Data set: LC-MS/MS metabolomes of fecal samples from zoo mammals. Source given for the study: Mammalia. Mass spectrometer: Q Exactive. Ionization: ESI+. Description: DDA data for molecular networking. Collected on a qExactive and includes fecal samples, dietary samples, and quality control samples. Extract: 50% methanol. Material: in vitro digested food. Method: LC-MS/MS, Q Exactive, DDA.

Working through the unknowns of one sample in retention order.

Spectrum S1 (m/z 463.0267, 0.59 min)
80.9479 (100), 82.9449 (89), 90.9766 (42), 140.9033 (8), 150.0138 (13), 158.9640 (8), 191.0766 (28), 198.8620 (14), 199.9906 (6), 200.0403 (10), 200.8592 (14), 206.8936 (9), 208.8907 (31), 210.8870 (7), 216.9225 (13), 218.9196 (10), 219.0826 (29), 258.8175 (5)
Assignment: Likely inorganic or metal-containing ion.

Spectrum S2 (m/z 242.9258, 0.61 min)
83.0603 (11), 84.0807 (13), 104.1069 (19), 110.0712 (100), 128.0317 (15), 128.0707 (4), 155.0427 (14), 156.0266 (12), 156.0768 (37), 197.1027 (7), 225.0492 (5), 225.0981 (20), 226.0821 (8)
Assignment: Likely inorganic or metal-containing ion. A better scan would help confirm this.

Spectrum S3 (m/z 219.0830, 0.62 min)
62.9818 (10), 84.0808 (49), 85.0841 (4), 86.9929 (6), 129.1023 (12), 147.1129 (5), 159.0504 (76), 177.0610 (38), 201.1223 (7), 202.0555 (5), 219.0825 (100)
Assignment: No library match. Formula: undetermined.

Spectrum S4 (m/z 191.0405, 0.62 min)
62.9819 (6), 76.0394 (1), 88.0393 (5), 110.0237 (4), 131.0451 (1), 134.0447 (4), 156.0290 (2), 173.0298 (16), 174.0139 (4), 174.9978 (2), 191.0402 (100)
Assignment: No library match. Formula: undetermined. Losses from the precursor: NH3 to 174.0139, H2O to 173.0298.

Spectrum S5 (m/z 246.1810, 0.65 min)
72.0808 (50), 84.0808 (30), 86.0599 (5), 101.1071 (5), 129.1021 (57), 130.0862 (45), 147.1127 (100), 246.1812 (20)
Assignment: [M+H]+ of C11H23N3O3; a weak lead is Valyllysine, CC(C)C(N)C(=O)NC(CCCCN)C(=O)O or something close to it. Likely class: Carboxylic acids and derivatives.
Annotated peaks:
246.1812: C11H24N3O3+ precursor
147.1127: C6H15N2O2+ loss of C5H9NO
130.0862: C6H12NO2+ loss of C5H12N2O
129.1021: C6H13N2O+ loss of C5H11NO2
101.1071: C5H13N2+ loss of C6H11NO3
86.0599: C4H8NO+ loss of C7H16N2O2
84.0808: C5H10N+ loss of C6H14N2O3
72.0808: C4H10N+ loss of C7H14N2O3
Structure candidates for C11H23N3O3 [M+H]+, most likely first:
0.62 Valyllysine, CC(C)C(N)C(=O)NC(CCCCN)C(=O)O
0.38 none of these

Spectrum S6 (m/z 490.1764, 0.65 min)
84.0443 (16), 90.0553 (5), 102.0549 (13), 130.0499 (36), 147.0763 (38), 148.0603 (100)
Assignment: Likely magnesium adduct ion: MgC17H30N4O11+.

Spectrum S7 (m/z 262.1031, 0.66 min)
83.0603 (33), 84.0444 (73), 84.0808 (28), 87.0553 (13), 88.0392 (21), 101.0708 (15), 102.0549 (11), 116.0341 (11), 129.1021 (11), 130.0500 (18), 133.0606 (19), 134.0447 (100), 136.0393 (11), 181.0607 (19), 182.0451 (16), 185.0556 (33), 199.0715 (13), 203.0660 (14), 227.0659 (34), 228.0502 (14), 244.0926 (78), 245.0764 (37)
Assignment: [M+H]+ of C9H15N3O6; a weak lead is Gln-Asp, NC(=O)CCC(N)C(=O)NC(CC(=O)O)C(=O)O or something close to it. Likely class: Carboxylic acids and derivatives.
Annotated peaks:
245.0764: C9H13N2O6+ loss of NH3
244.0926: C9H14N3O5+ loss of H2O
227.0659: C9H11N2O5+ loss of H2O + NH3
203.0660: C7H11N2O5+ loss of C2H5NO
199.0715: C8H11N2O4+ loss of CH5NO2
185.0556: C7H9N2O4+ loss of C2H7NO2
182.0451: C8H8NO4+ loss of CH8N2O2
181.0607: C8H9N2O3+ loss of CH7NO3
136.0393: C7H6NO2+ loss of C2H10N2O4
134.0447: C4H8NO4+ loss of C5H8N2O2
133.0606: C4H9N2O3+ loss of C5H7NO3
130.0500: C5H8NO3+ loss of C4H8N2O3
129.1021: C6H13N2O+ loss of C3H3NO5
116.0341: C4H6NO3+ loss of C5H10N2O3
102.0549: C4H8NO2+ loss of C5H8N2O4
101.0708: C4H9N2O+ loss of C5H7NO5
88.0392: C3H6NO2+ loss of C6H10N2O4
87.0553: C3H7N2O+ loss of C6H9NO5
84.0808: C5H10N+ loss of C4H6N2O6
84.0444: C4H6NO+ loss of C5H10N2O5
83.0603: C4H7N2+ loss of C5H9NO6
Structure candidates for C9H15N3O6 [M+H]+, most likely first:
0.51 Gln-Asp, NC(=O)CCC(N)C(=O)NC(CC(=O)O)C(=O)O
0.04 aspartylglutamine, NC(=O)CCC(NC(=O)C(N)CC(=O)O)C(=O)O
0.03 glu-asn, NC(=O)CC(NC(=O)C(N)CCC(=O)O)C(=O)O
0.42 none of these

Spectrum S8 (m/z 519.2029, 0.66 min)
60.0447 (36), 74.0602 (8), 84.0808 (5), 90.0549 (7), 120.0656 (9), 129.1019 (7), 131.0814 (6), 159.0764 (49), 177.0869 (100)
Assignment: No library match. Ranked ion formulas (unconfirmed): C18H35N2O15+, score 0.52. Under C18H35N2O15+: peaks explained: 177.0869 C6H13N2O4+, 159.0764 C6H11N2O3+, 131.0814 C5H11N2O2+, 129.1019 C6H13N2O+, 120.0656 C4H10NO3+, 90.0549 C3H8NO2+, 84.0808 C5H10N+, 74.0602 C3H8NO+, 60.0447 C2H6NO+.

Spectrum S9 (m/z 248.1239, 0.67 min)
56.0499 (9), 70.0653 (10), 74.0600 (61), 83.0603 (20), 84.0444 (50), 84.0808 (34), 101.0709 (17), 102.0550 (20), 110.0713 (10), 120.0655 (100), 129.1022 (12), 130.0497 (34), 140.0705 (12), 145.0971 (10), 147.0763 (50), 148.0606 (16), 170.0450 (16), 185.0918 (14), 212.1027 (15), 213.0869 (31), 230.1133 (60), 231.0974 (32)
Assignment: [M+H]+ of C9H17N3O5; a weak lead is Glutaminyl-threonine, CC(O)C(NC(=O)C(N)CCC(N)=O)C(=O)O or something close to it.
Annotated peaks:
231.0974: C9H15N2O5+ loss of NH3
230.1133: C9H16N3O4+ loss of H2O
213.0869: C9H13N2O4+ loss of H2O + NH3
212.1027: C9H14N3O3+ loss of 2 H2O
185.0918: C8H13N2O3+ loss of CH5NO2
170.0450: C7H8NO4+ loss of C2H10N2O
148.0606: C5H10NO4+ loss of C4H8N2O
147.0763: C5H11N2O3+ loss of C4H7NO2
145.0971: C6H13N2O2+ loss of C3H5NO3
140.0705: C7H10NO2+ loss of C2H8N2O3
130.0497: C5H8NO3+ loss of C4H10N2O2
129.1022: C6H13N2O+ loss of C3H5NO4
120.0655: C4H10NO3+ loss of C5H8N2O2
110.0713: C5H8N3+ loss of C4H10O5
102.0550: C4H8NO2+ loss of C5H10N2O3
101.0709: C4H9N2O+ loss of C5H9NO4
84.0808: C5H10N+ loss of C4H8N2O5
84.0444: C4H6NO+ loss of C5H12N2O4
83.0603: C4H7N2+ loss of C5H11NO5
74.0600: C3H8NO+ loss of C6H10N2O4
70.0653: C4H8N+ loss of C5H10N2O5
56.0499: C3H6N+ loss of C6H12N2O5
Structure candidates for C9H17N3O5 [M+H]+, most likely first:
0.55 Glutaminyl-threonine, CC(O)C(NC(=O)C(N)CCC(N)=O)C(=O)O
0.45 none of these

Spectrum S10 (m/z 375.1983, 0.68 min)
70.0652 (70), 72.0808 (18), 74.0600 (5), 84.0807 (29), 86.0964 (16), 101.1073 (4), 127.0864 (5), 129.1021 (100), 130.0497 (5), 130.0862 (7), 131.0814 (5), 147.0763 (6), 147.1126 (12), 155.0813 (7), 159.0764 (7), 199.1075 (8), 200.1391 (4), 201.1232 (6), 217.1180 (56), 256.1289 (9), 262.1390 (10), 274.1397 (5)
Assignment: Ion formula probably C14H27N6O6+.
Annotated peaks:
274.1397: C11H20N3O5+ loss of C3H7N3O
262.1390: C10H20N3O5+ loss of C4H7N3O
256.1289: C11H18N3O4+ loss of C3H9N3O2
217.1180: C9H17N2O4+ loss of C5H10N4O2
201.1232: C9H17N2O3+ loss of C5H10N4O3
200.1391: C9H18N3O2+ loss of C5H9N3O4
199.1075: C9H15N2O3+ loss of C5H12N4O3
159.0764: C6H11N2O3+
155.0813: C7H11N2O2+
147.1126: C6H15N2O2+
147.0763: C5H11N2O3+
131.0814: C5H11N2O2+
130.0862: C6H12NO2+
130.0497: C5H8NO3+
129.1021: C6H13N2O+
127.0864: C6H11N2O+
101.1073: C5H13N2+
86.0964: C5H12N+
84.0807: C5H10N+
74.0600: C3H8NO+
72.0808: C4H10N+
70.0652: C4H8N+

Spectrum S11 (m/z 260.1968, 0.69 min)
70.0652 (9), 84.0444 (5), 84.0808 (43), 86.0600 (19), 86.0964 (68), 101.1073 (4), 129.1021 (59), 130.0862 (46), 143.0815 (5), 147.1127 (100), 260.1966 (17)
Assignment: C12H26N3O3+; most likely C12H25N3O3 as [M+H]+. No structure assigned. Likely class: Carboxylic acids and derivatives.
Annotated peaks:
260.1966: C12H26N3O3+ precursor
147.1127: C6H15N2O2+ loss of C6H11NO
143.0815: C6H11N2O2+ loss of C6H15NO
130.0862: C6H12NO2+ loss of C6H14N2O
129.1021: C6H13N2O+ loss of C6H13NO2
101.1073: C5H13N2+ loss of C7H13NO3
86.0964: C5H12N+ loss of C7H14N2O3
86.0600: C4H8NO+ loss of C8H18N2O2
84.0808: C5H10N+ loss of C7H16N2O3
84.0444: C4H6NO+ loss of C8H20N2O2
70.0652: C4H8N+ loss of C8H18N2O3
Structure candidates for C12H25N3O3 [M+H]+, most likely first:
0.20 isoleucyl-lysine, CCC(C)C(N)C(=O)NC(CCCCN)C(=O)O
0.12 leucyllysine, CC(C)CC(N)C(=O)NC(CCCCN)C(=O)O
0.68 none of these

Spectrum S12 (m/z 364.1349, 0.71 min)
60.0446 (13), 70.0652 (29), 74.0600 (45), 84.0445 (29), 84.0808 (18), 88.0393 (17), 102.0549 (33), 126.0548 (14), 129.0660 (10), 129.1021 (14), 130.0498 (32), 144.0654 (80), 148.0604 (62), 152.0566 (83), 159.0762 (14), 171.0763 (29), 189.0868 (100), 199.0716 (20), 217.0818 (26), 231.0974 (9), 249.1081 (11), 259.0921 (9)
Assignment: [M+H]+ of C13H21N3O9; a weak lead is Asp-Thr-Glu, CC(O)C(NC(=O)C(N)CC(=O)O)C(=O)NC(CCC(=O)O)C(=O)O or something close to it.
Annotated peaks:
259.0921: C10H15N2O6+ loss of C3H7NO3
249.1081: C9H17N2O6+ loss of C4H5NO3
231.0974: C9H15N2O5+ loss of C4H7NO4
217.0818: C8H13N2O5+ loss of C5H9NO4
199.0716: C8H11N2O4+ loss of C5H11NO5
189.0868: C7H13N2O4+ loss of C6H9NO5
171.0763: C7H11N2O3+ loss of C6H11NO6
159.0762: C6H11N2O3+
148.0604: C5H10NO4+
144.0654: C6H10NO3+
130.0498: C5H8NO3+
129.1021: C6H13N2O+
129.0660: C5H9N2O2+
126.0548: C6H8NO2+
102.0549: C4H8NO2+
88.0393: C3H6NO2+
84.0808: C5H10N+
84.0445: C4H6NO+
74.0600: C3H8NO+
70.0652: C4H8N+
60.0446: C2H6NO+
Structure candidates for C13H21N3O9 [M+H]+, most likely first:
0.19 Asp-Thr-Glu, CC(O)C(NC(=O)C(N)CC(=O)O)C(=O)NC(CCC(=O)O)C(=O)O
0.05 Ser-Glu-Glu, NC(CO)C(=O)NC(CCC(=O)O)C(=O)NC(CCC(=O)O)C(=O)O
0.76 none of these

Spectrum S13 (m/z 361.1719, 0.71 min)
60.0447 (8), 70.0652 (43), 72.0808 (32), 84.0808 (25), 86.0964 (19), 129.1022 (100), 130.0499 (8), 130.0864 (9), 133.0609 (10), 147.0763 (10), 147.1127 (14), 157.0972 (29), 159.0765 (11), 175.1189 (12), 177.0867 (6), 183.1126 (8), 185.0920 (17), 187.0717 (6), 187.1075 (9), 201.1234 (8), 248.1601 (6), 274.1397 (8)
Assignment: C14H25N4O7+; most likely C14H24N4O7 as [M+H]+. No structure assigned. Likely class: Polypeptides.
Annotated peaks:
274.1397: C11H20N3O5+ loss of C3H5NO2
248.1601: C10H22N3O4+ loss of C4H3NO3
201.1234: C9H17N2O3+ loss of C5H8N2O4
187.1075: C8H15N2O3+ loss of C6H10N2O4
187.0717: C7H11N2O4+ loss of C7H14N2O3
185.0920: C8H13N2O3+ loss of C6H12N2O4
183.1126: C9H15N2O2+ loss of C5H10N2O5
177.0867: C6H13N2O4+ loss of C8H12N2O3
175.1189: C6H15N4O2+ loss of C8H10O5
159.0765: C6H11N2O3+
157.0972: C7H13N2O2+
147.1127: C6H15N2O2+
147.0763: C5H11N2O3+
133.0609: C4H9N2O3+
130.0864: C6H12NO2+
130.0499: C5H8NO3+
129.1022: C6H13N2O+
86.0964: C5H12N+
84.0808: C5H10N+
72.0808: C4H10N+
70.0652: C4H8N+
60.0447: C2H6NO+

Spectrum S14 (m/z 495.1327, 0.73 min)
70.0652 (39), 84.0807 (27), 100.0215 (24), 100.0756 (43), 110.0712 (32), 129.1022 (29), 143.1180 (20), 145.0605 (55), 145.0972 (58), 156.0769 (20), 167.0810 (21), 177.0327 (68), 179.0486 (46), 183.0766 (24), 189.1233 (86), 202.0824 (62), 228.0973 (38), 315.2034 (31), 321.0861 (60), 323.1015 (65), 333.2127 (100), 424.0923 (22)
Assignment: Ion formula probably C16H27N6O8S2+. A better scan would help confirm this.
Annotated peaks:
323.1015: C10H19N4O6S+ loss of C6H8N2O2S
321.0861: C10H17N4O6S+ loss of C6H10N2O2S
315.2034: C14H27N4O4+ loss of C2N2O4S2
228.0973: C9H14N3O4+
202.0824: C7H12N3O4+
189.1233: C8H17N2O3+
183.0766: C8H11N2O3+
167.0810: C8H11N2O2+
156.0769: C6H10N3O2+
145.0972: C6H13N2O2+
145.0605: C5H9N2O3+
143.1180: C7H15N2O+
129.1022: C6H13N2O+
110.0712: C5H8N3+
100.0756: C5H10NO+
100.0215: C4H6NS+
84.0807: C5H10N+
70.0652: C4H8N+

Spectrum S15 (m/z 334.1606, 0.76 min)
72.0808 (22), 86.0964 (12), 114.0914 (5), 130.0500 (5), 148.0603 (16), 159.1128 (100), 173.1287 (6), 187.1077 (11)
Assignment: [M+H]+ of C13H23N3O7; a weak lead is Ser-Val-Glu, CC(C)C(NC(=O)C(N)CO)C(=O)NC(CCC(=O)O)C(=O)O or something close to it. Likely class: Polypeptides.
Annotated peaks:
187.1077: C8H15N2O3+ loss of C5H9NO4
173.1287: C8H17N2O2+ loss of C5H7NO5
159.1128: C7H15N2O2+ loss of C6H9NO5
148.0603: C5H10NO4+ loss of C8H14N2O3
130.0500: C5H8NO3+
114.0914: C6H12NO+
86.0964: C5H12N+
72.0808: C4H10N+
Structure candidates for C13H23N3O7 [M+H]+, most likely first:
0.55 Ser-Val-Glu, CC(C)C(NC(=O)C(N)CO)C(=O)NC(CCC(=O)O)C(=O)O
0.03 Val-Ser-Glu, CC(C)C(N)C(=O)NC(CO)C(=O)NC(CCC(=O)O)C(=O)O
0.42 none of these

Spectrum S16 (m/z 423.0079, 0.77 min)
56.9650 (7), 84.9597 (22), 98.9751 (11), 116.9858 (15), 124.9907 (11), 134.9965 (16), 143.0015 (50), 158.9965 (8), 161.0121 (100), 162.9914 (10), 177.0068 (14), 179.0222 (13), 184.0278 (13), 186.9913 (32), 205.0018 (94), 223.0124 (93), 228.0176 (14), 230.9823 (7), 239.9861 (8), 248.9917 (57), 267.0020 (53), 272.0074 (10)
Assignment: Likely metal adduct ion.

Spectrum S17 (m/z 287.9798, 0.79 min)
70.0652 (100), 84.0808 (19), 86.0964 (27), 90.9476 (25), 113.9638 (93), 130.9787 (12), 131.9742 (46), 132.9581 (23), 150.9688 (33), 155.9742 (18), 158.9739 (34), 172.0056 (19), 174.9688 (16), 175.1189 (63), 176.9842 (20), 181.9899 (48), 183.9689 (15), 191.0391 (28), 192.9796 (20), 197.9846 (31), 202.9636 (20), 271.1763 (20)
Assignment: Likely iron adduct ion: FeC8H10NO7+.

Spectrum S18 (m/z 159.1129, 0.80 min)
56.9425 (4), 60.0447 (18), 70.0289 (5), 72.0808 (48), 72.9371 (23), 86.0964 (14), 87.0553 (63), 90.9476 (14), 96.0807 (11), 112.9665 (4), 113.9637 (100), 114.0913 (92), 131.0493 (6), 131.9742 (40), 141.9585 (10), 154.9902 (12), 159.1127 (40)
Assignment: Ion formula probably C7H15N2O2+.
Annotated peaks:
159.1127: C7H15N2O2+ precursor
114.0913: C6H12NO+ loss of CH3NO
96.0807: C6H10N+ loss of CH5NO2
87.0553: C3H7N2O+ loss of C4H8O
86.0964: C5H12N+ loss of C2H3NO2
72.0808: C4H10N+ loss of C3H5NO2
70.0289: C3H4NO+ loss of C4H11NO
60.0447: C2H6NO+ loss of C5H9NO

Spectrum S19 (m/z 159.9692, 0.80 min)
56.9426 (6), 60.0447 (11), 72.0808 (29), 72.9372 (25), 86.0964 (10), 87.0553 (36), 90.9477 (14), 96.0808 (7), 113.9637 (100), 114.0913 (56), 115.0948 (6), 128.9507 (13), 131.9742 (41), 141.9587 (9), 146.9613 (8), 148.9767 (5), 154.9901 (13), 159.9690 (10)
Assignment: Likely inorganic or metal-containing ion.

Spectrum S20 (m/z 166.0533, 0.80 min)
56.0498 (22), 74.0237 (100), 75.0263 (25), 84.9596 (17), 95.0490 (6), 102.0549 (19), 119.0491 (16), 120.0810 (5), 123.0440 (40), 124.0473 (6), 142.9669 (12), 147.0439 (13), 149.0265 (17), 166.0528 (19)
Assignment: [M+H]+ of C5H11NO3S, probably Methionine sulfoxide, C[S+]([O-])CCC(N)C(=O)O. Likely class: Carboxylic acids and derivatives.
Annotated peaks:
166.0528: C5H12NO3S+ precursor
149.0265: C5H9O3S+ loss of NH3
102.0549: C4H8NO2+ (piece *CCC(N)C(=O)O)
74.0237: C2H4NO2+ loss of C3H8OS
56.0498: C3H6N+ loss of C2H6O3S
Structure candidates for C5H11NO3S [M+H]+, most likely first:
0.76 Methionine sulfoxide, C[S+]([O-])CCC(N)C(=O)O
0.24 none of these

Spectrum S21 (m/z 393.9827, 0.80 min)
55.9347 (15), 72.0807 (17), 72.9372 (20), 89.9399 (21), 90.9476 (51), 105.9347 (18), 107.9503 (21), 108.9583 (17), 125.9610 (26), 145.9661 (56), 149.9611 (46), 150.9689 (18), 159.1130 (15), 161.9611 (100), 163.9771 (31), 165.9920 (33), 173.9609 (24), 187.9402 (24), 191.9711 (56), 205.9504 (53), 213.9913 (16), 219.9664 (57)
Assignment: Likely inorganic or metal-containing ion.

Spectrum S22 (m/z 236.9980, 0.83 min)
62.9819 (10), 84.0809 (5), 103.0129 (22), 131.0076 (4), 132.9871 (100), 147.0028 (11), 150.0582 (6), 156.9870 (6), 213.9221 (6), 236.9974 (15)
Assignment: Likely inorganic or metal-containing ion. A better scan would help confirm this.
